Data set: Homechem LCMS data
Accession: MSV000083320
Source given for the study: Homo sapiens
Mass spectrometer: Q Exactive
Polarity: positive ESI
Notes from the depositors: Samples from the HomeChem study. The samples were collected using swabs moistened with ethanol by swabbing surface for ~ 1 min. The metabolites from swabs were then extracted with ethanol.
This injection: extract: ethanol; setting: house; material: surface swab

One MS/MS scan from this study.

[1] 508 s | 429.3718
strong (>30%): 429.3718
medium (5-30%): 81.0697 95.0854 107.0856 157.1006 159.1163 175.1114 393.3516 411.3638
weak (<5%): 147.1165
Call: Likely formula C29H48O2 ([M+H]+, ion C29H49O2+). Class: Steroids and steroid derivatives.
Fragment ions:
81.0697: C6H9+
95.0854: C7H11+
107.0856: C8H11+
147.1165: C11H15+
157.1006: C12H13+
159.1163: C12H15+
175.1114: C12H15O+
393.3516: C29H45+
429.3718: C29H49O2+ precursor
Ranked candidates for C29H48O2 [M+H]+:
CCC(CCC(C)C1CCC2C3C(=O)C=C4CC(O)CCC4(C)C3CCC12C)C(C)C (0.43)
1alpha-Hydroxyvitamin D5, C=C1C(=CC=C2CCCC3(C)C2CCC3C(C)CCC(CC)C(C)C)CC(O)CC1O (0.16)
C=C1C(=CC=C2CCCC3(C)C2CCC3C(C)CCC(C)C(C)(C)C)CC(O)CC1O (0.04)
C=C1C(=CC=C2CCCC3(C)C2CCC3C(C)CCCCCC(C)C)CC(O)CC1O (0.03)
CCC(CCC(C)C1CCC2C3C(=O)C=C4CCC(O)CC4(C)C3CCC12C)C(C)C (0.03)
not listed (0.31)
